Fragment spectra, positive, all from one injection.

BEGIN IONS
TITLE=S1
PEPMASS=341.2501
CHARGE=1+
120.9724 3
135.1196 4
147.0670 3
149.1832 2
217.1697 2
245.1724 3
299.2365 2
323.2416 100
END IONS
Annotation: Tentative formulas, best first: C20H37O2S+ (score 0.17, explains 38%). Retention 74.8 min. Energy setting: 35.

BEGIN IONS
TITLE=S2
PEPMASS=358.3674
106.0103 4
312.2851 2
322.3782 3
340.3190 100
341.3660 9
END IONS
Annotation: Best ion formula, uncertain: C22H48NO2+. Some main peaks are unassigned, so the spectrum may be mixed. Retention 75.0 min. Energy setting: 35.

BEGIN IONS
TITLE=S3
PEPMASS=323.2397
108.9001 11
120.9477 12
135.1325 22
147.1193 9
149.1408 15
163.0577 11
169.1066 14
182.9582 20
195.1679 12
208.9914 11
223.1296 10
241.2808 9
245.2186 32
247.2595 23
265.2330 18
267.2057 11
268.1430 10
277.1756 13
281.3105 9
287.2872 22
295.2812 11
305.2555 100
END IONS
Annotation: No annotation. Retention 75.4 min. Energy setting: 35.

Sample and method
MS platform: LTQ-FT (Thermo Fisher Scientific)
Sample metadata: blank or medium control
Study: LC-MS analysis of parsley
Repository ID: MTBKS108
